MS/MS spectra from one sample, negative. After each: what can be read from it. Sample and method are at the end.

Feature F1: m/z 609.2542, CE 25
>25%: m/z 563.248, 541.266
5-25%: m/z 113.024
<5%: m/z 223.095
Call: Best ion formula, uncertain: C30H41O13-.
Annotated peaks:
  563.248 C29H39O11- (loss of CH2O2)
  113.024 C5H5O3-

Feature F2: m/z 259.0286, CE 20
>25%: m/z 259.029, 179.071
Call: C10H11O6S-; most likely C10H12O6S as [M-H]-. No structure assigned.
Annotated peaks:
  259.029 C10H11O6S- (precursor)
  179.071 C10H11O3- (loss of SO3)

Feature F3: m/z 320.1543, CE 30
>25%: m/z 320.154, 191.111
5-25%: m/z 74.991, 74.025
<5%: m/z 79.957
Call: Best ion formula, uncertain: C14H26NO5S-.
Ranked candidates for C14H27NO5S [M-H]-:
  CCCCCC(O)C(CCO)SCC(NC(C)=O)C(=O)O: 34%
  not listed: 66%
Annotated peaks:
  320.154 C14H26NO5S- (precursor)
  191.111 C9H19O2S- (loss of C5H7NO3)
  74.991 C2H3OS-
  74.025 C2H4NO2-

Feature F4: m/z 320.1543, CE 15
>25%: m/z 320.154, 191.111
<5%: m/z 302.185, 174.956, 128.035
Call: Best ion formula, uncertain: C14H26NO5S-.
Ranked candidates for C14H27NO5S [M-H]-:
  CCCCCC(O)C(CCO)SCC(NC(C)=O)C(=O)O: 34%
  not listed: 66%
Annotated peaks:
  320.154 C14H26NO5S- (precursor)
  191.111 C9H19O2S- (loss of C5H7NO3)
  128.035 C5H6NO3- (loss of C9H20O2S)

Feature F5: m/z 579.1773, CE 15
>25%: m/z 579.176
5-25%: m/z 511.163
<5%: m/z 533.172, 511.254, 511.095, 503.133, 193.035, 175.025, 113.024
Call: Losses from the precursor: CH2O2 to 533.172. Low-mass fragments fit 113.024 C5H5O3-. Possible markers: 113.024 (hexuronic acid or hexose fragment). Candidate ion formulas, none certain: C33H27N2O8- (score 0.17, explains 74%).

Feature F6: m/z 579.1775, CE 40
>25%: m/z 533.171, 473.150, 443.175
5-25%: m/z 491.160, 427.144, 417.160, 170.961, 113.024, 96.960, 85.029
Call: Losses from the precursor: CH2O2 to 533.171. Low-mass fragments fit 113.024 C5H5O3-, 85.029 C4H5O2-. Possible markers: 113.024 (hexuronic acid or hexose fragment). Candidate ion formulas, none certain: C24H35O14S- (score 0.09, explains 100%).

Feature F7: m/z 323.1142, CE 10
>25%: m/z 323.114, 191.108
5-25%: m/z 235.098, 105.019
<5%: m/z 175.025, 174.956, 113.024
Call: Best ion formula, uncertain: C16H19O7-.
Annotated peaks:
  323.114 C16H19O7- (precursor)
  235.098 C13H15O4- (loss of C3H4O3)
  191.108 C12H15O2- (loss of C4H4O5)
  175.025 C6H7O6- (loss of C10H12O)
  113.024 C5H5O3-
  105.019 C3H5O4-

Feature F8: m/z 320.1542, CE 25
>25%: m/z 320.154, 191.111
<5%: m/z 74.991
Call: Best ion formula, uncertain: C14H26NO5S-.
Ranked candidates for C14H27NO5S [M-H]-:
  CCCCCC(O)C(CCO)SCC(NC(C)=O)C(=O)O: 34%
  not listed: 66%
Annotated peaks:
  320.154 C14H26NO5S- (precursor)
  191.111 C9H19O2S- (loss of C5H7NO3)
  74.991 C2H3OS-

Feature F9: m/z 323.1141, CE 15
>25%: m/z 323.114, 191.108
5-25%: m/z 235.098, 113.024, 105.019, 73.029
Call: Best ion formula, uncertain: C16H19O7-.
Annotated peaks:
  323.114 C16H19O7- (precursor)
  235.098 C13H15O4- (loss of C3H4O3)
  191.108 C12H15O2- (loss of C4H4O5)
  113.024 C5H5O3-
  105.019 C3H5O4-
  73.029 C3H5O2-

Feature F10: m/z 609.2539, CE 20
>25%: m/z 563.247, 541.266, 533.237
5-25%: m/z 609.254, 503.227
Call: Best ion formula, uncertain: C30H41O13-.
Annotated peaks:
  609.254 C30H41O13- (precursor)
  563.247 C29H39O11- (loss of CH2O2)
  533.237 C28H37O10- (loss of C2H4O3)
  503.227 C27H35O9- (loss of C3H6O4)

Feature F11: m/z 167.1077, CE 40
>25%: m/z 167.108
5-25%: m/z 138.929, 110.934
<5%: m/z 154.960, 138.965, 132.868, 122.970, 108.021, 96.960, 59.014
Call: C10H15O2-; most likely C10H16O2 as [M-H]-. No structure assigned.

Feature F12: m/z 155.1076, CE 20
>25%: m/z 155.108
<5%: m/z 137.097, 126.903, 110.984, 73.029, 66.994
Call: C9H15O2-; most likely C9H16O2 as [M-H]-. No structure assigned.
Ranked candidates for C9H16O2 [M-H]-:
  4-Hydroxynonenal, CCCCCC(O)C=CC=O: 6%
  not listed: 94%
Annotated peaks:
  155.108 C9H15O2- (precursor)
  137.097 C9H13O- (loss of H2O)
  73.029 C3H5O2- (loss of C6H10)

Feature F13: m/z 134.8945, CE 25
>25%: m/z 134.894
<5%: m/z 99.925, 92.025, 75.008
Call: Reads as inorganic or metal-containing ion. A better scan would help confirm this.

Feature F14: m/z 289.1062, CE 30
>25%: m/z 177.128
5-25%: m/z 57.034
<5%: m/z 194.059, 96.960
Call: Best ion formula, uncertain: C16H17O5-. May be an in-source fragment.

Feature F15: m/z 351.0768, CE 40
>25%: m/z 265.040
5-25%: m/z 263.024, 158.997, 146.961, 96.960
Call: Candidate ion formulas, none certain: C14H15N4O5S- (score 0.44, explains 88%); C16H16ClN2O5- (score 0.09, explains 82%).

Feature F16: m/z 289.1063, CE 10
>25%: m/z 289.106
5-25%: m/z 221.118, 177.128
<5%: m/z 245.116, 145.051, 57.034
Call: Best ion formula, uncertain: C16H17O5-. May be an in-source fragment.

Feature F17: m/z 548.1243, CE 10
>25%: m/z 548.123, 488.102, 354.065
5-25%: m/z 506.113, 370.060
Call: Losses from the precursor: C2H4O2 to 488.102. Candidate ion formulas, none certain: C25H26NO11S- (score 0.12, explains 100%).

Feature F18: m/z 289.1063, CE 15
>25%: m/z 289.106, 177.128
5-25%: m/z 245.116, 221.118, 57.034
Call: Best ion formula, uncertain: C16H17O5-. May be an in-source fragment.

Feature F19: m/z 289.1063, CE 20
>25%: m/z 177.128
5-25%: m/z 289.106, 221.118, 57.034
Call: Best ion formula, uncertain: C16H17O5-. May be an in-source fragment.

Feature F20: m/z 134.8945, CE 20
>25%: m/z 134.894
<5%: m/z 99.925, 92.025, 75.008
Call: Reads as inorganic or metal-containing ion. A better scan would help confirm this.

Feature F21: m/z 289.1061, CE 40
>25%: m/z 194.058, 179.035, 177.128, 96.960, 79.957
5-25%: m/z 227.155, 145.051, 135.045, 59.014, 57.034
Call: Low-mass fragments fit 59.014 C2H3O2-, 57.034 C3H5O-.

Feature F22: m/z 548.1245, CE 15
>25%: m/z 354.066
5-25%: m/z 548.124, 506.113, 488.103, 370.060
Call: Losses from the precursor: C2H4O2 to 488.103. Candidate ion formulas, none certain: C25H26NO11S- (score 0.13, explains 100%); C21H26NO16- (score 0.09, explains 100%).

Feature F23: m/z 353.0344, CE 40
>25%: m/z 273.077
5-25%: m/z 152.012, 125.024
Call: C15H13O8S-; most likely C15H14O8S as [M-H]-. No structure assigned. A better scan would help confirm this.
Annotated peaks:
  273.077 C15H13O5- (loss of SO3)
  125.024 C6H5O3-

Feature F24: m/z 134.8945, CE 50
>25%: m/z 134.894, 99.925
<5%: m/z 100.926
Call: Reads as inorganic or metal-containing ion. A better scan would help confirm this.

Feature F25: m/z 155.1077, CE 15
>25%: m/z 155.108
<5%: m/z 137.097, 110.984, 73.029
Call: C9H15O2-; most likely C9H16O2 as [M-H]-. No structure assigned.
Ranked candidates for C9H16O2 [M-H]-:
  4-Hydroxynonenal, CCCCCC(O)C=CC=O: 6%
  not listed: 94%
Annotated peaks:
  155.108 C9H15O2- (precursor)
  137.097 C9H13O- (loss of H2O)
  73.029 C3H5O2- (loss of C6H10)

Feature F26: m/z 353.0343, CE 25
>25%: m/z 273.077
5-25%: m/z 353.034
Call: C15H13O8S-; most likely C15H14O8S as [M-H]-. No structure assigned.
Annotated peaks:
  353.034 C15H13O8S- (precursor)
  273.077 C15H13O5- (loss of SO3)

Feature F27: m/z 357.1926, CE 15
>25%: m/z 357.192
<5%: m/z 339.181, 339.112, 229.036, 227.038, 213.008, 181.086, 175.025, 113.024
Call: Best ion formula, uncertain: C18H29O7-.
Annotated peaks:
  357.192 C18H29O7- (precursor)
  339.181 C18H27O6- (loss of H2O)
  229.036 C9H9O7- (loss of C9H20)
  181.086 C10H13O3- (loss of C8H16O4)
  175.025 C6H7O6- (loss of C12H22O)
  113.024 C5H5O3-

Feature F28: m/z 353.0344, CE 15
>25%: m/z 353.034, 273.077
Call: C15H13O8S-; most likely C15H14O8S as [M-H]-. No structure assigned.
Annotated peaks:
  353.034 C15H13O8S- (precursor)
  273.077 C15H13O5- (loss of SO3)

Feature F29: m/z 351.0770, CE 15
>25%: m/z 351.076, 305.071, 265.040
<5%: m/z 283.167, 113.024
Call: Losses from the precursor: CH2O2 to 305.071. Candidate ion formulas, none certain: C13H19O9S- (score 0.47, explains 91%); C13H21O7P2- (score 0.42, explains 91%); C14H15N4O5S- (score 0.09, explains 91%).

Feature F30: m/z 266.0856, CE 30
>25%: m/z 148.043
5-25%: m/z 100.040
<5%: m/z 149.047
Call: Likely N-phenylacetyl-methionine, CSCCC(NC(=O)Cc1ccccc1)C(=O)O (C13H17NO3S, [M-H]-). Likely class: Carboxylic acids and derivatives.
Ranked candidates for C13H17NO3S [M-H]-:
  N-phenylacetyl-methionine, CSCCC(NC(=O)Cc1ccccc1)C(=O)O: 88%
  not listed: 12%
Annotated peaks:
  148.043 C5H10NO2S- (loss of C8H6O)
  100.040 C4H6NO2- (loss of C9H10OS)

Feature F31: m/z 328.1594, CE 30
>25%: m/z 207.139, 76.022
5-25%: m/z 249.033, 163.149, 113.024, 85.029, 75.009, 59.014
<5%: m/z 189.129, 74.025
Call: Candidate ion formulas, none certain: C16H26NO4S- (score 0.55, explains 82%). If right, neutral C16H27NO4S, [M-H]-. If C16H26NO4S-: fragments: 207.139 C13H19O2-, 189.129 C13H17O-, 163.149 C12H19-, 113.024 C5H5O3-, 85.029 C4H5O2-, 76.022 C2H6NS-, 75.009 C2H3O3-, 74.025 C2H4NO2-, 59.014 C2H3O2-.

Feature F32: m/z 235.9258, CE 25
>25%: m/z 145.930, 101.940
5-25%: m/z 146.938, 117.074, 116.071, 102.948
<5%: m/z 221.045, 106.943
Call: Reads as inorganic or metal-containing ion.

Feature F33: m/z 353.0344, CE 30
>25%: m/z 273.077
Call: C15H13O8S-; most likely C15H14O8S as [M-H]-. No structure assigned.
Annotated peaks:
  273.077 C15H13O5- (loss of SO3)

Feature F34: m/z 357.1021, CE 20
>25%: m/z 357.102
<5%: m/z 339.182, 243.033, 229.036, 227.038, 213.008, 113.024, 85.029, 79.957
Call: Tentatively Cc1c(C)c2c(c(C)c1OS(=O)(=O)O)CCC(C)(CCC(=O)O)O2 (C16H22O7S, [M-H]-). A better scan would help confirm this.
Ranked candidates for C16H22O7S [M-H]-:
  Cc1c(C)c2c(c(C)c1OS(=O)(=O)O)CCC(C)(CCC(=O)O)O2: 62%
  Cc1c(C)c(OS(=O)(=O)O)c(C)c(CCC2(C)CCC(=O)O2)c1O: 8%
  not listed: 30%
Annotated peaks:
  357.102 C16H21O7S- (precursor)
  243.033 C10H11O5S- (loss of C6H10O2)
  229.036 C9H9O7- (loss of C7H12S)
  227.038 C10H11O4S- (loss of C6H10O3)
  213.008 C5H9O7S- (loss of C11H12)
  113.024 C5H5O3-
  85.029 C4H5O2-

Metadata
Organism listed for the study: Homo sapiens
Project: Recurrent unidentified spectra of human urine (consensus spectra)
